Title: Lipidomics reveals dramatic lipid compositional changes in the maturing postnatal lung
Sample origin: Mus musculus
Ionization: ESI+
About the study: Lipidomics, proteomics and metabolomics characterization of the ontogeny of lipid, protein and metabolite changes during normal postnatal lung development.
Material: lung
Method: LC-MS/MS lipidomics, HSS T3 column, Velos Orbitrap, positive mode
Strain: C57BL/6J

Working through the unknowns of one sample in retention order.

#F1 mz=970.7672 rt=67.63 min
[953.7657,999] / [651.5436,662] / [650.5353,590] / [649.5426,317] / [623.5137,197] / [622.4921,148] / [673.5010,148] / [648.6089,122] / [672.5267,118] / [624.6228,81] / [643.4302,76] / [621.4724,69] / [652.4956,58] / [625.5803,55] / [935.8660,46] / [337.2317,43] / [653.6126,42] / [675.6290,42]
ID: Tentative composition C63H102NO6+. The selected precursor is its M+2 isotope peak.

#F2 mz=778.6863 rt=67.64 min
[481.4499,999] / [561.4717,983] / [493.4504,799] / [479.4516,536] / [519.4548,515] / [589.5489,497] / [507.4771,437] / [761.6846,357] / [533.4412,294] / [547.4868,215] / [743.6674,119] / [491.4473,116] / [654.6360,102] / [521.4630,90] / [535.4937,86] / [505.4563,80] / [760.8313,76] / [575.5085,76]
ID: Tentative composition C48H92NO6+.

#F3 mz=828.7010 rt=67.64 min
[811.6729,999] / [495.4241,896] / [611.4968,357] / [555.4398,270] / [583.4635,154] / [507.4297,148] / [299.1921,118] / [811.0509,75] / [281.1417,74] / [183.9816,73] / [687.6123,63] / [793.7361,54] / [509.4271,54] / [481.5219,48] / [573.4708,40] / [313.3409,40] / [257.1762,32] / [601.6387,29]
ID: Tentative composition C52H94NO6+.
Assigned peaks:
  m/z 555.4398 C36H59O4+
  m/z 811.6729 C52H91O6+ (loss of NH3)

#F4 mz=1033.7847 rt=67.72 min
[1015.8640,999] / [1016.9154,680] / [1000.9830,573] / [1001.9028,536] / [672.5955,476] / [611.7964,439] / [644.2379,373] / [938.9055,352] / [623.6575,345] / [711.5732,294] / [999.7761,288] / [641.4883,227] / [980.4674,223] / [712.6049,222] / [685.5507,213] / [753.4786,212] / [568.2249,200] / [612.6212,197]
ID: Tentative composition C67H105N2O6+. Another ion of the same compound would help confirm this.

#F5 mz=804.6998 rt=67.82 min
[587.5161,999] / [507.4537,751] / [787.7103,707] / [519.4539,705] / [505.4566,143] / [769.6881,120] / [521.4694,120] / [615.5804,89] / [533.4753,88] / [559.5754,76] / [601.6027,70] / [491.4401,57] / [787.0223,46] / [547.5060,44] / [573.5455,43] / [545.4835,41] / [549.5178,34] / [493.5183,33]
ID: Tentative composition C50H94NO6+.

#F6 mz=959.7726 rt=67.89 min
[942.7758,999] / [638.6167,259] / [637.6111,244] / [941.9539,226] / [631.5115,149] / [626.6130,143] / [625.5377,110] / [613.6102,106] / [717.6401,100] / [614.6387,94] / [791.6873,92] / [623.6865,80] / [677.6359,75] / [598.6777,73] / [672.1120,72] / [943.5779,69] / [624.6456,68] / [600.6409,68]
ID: Tentative composition C61H103N2O6+. Another ion of the same compound would help confirm this.
Assigned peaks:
  m/z 600.6409 C42H82N+
  m/z 613.6102 C39H81O4+
  m/z 625.5377 C38H73O6+
  m/z 631.5115 C39H69NO5+•
  m/z 637.6111 C41H81O4+
  m/z 791.6873 C53H91O4+
  m/z 942.7758 C61H102N2O5+•

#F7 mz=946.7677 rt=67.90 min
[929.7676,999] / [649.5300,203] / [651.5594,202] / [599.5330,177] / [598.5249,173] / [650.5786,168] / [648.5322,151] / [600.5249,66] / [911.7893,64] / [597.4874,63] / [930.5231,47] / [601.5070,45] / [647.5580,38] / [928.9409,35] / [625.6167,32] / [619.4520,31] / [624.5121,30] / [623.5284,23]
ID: Tentative composition C61H102NO6+. The selected precursor is its M+2 isotope peak.

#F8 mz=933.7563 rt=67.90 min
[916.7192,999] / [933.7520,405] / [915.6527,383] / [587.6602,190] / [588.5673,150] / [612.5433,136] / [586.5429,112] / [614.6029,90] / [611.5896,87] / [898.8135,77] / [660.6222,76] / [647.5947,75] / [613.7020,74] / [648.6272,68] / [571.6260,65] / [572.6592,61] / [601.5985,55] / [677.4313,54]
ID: Tentative composition C52H106N2O9P+.

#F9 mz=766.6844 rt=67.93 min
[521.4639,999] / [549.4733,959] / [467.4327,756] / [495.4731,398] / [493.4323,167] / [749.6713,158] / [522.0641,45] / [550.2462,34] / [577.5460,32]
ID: The ion is C47H92NO6+. Likely class: Glycerolipids. A better scan would help confirm this.
Assigned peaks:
  m/z 495.4731 C32H63O3+
  m/z 549.4733 C34H63NO4+•

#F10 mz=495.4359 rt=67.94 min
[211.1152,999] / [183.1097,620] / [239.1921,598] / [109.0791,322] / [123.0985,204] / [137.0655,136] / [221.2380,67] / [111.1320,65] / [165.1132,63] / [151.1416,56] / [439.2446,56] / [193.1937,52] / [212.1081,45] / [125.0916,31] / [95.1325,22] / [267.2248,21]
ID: The ion is C31H59O4+. A better scan would help confirm this. Much of the strong signal is not assigned to this ion.

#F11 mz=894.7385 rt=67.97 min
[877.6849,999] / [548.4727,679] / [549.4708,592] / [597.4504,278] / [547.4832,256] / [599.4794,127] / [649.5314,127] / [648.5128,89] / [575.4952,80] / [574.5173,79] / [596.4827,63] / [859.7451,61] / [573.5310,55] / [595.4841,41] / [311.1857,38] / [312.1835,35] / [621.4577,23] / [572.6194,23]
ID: Tentative composition C57H98NO6+. The selected precursor is its M+2 isotope peak.

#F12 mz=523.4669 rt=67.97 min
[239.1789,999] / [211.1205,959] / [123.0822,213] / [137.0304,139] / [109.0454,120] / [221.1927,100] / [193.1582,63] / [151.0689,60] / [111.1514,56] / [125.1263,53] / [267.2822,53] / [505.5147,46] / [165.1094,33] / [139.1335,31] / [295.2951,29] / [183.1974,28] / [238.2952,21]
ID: The ion is C33H63O4+. A better scan would help confirm this.

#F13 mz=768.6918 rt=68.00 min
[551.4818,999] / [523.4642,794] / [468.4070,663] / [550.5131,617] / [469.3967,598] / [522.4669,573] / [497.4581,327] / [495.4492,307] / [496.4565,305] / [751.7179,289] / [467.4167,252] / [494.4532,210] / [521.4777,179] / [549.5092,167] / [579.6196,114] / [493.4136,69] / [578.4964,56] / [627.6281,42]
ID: Tentative composition C47H92NO6+. The selected precursor is its M+2 isotope peak.

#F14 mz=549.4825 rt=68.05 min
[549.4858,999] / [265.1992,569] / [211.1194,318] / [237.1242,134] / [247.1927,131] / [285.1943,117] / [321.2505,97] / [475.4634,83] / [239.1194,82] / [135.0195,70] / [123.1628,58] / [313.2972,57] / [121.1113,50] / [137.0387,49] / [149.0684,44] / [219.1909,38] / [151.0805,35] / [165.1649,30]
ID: The ion is C35H65O4+. A better scan would help confirm this. Much of the strong signal is not assigned to this ion.

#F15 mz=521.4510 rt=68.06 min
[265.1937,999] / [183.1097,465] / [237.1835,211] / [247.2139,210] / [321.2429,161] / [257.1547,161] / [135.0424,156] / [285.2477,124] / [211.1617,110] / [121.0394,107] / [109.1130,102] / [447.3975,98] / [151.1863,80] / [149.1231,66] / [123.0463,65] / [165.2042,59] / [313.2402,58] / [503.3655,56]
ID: The ion is C33H61O4+. A better scan would help confirm this.

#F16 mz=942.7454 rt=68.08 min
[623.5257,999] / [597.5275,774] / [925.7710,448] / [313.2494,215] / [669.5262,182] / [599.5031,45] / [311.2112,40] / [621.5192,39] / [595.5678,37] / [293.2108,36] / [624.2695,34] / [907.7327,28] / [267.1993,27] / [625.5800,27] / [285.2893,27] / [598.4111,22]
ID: Tentative composition C61H100NO6+.
Assigned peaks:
  m/z 313.2494 C22H33O+
  m/z 623.5257 C41H69NO3+•
  m/z 669.5262 C42H71NO5+•

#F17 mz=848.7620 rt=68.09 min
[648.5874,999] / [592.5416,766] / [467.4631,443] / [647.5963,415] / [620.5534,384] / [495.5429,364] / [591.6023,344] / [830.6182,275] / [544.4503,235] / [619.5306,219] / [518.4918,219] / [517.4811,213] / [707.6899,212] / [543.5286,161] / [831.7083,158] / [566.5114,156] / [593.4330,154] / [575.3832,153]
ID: The ion is C53H102NO6+.

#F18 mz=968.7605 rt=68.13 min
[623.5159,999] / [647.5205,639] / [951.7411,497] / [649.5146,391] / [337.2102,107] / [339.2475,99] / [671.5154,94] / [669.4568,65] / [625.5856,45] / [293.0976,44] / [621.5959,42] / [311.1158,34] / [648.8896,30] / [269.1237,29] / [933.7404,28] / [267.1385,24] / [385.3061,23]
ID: Ion C63H102NO6+, likely [M+NH4]+ of C63H98O6; structure open. A better scan would help confirm this.
Assigned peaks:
  m/z 621.5959 C44H77O+
  m/z 623.5159 C45H67O+
  m/z 625.5856 C43H77O2+
  m/z 647.5205 C40H71O6+
  m/z 649.5146 C43H69O4+
  m/z 951.7411 C63H99O6+ (loss of NH3)

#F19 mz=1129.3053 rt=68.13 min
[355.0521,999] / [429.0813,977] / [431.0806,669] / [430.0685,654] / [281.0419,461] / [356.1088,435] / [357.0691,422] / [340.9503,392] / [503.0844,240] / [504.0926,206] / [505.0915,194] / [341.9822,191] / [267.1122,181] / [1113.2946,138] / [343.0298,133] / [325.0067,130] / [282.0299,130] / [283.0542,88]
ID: Likely siloxane background ion. A better scan would help confirm this.

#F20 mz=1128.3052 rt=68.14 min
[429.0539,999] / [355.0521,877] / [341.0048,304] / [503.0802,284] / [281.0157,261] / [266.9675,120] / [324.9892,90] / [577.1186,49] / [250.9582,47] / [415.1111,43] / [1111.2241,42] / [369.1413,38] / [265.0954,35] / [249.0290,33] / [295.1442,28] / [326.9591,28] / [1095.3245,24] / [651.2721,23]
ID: Likely siloxane background ion. A better scan would help confirm this.

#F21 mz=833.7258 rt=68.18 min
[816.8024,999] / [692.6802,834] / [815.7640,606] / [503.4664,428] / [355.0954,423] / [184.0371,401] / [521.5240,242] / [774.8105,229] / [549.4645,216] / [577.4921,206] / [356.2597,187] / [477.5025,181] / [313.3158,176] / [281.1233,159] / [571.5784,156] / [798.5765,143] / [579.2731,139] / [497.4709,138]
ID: Tentative composition C51H97N2O6+. Another ion of the same compound would help confirm this.

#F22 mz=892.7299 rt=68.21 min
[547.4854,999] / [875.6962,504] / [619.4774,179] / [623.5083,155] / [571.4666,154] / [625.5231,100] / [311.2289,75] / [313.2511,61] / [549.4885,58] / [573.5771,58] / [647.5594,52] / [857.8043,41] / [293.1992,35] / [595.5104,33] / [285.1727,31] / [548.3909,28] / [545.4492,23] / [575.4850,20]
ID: Tentative composition C57H98NO6+.
Assigned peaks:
  m/z 313.2511 C22H33O+
  m/z 547.4854 C39H63O+
  m/z 571.4666 C37H63O4+
  m/z 619.4774 C37H65NO6+•
  m/z 623.5083 C37H69NO6+•

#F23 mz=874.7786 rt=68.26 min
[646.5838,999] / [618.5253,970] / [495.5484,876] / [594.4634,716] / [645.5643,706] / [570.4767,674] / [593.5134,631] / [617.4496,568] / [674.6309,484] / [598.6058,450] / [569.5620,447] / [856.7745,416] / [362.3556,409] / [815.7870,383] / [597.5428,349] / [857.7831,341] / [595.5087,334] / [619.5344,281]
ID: The ion is C55H104NO6+.

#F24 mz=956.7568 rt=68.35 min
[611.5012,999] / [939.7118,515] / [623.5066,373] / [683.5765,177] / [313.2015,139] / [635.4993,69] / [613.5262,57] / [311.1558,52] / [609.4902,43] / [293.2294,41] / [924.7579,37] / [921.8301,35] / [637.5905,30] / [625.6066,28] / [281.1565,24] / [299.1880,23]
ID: The ion is C62H102NO6+. A better scan would help confirm this.
Assigned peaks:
  m/z 293.2294 C15H33O5+
  m/z 313.2015 C20H27NO2+•
  m/z 611.5012 C40H67O4+
  m/z 623.5066 C37H69NO6+•
  m/z 635.4993 C42H67O4+

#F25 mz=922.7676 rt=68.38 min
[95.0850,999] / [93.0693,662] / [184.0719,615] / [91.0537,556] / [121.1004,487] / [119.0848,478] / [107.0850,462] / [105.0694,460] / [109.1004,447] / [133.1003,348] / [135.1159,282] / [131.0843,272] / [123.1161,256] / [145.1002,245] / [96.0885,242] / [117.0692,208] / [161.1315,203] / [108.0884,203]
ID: Low-mass fragments fit 161.1315 C12H17+, 145.1002 C11H13+, 135.1159 C10H15+, 133.1003 C10H13+, 131.0843 C10H11+, 123.1161 C9H15+, 121.1004 C9H13+, 119.0848 C9H11+, 117.0692 C9H9+, 109.1004 C8H13+, 107.0850 C8H11+, 105.0694 C8H9+, 95.0850 C7H11+, 93.0693 C7H9+, 91.0537 C7H7+. Commonly read as 91.0537 (benzyl or tropylium), though other structures fit.
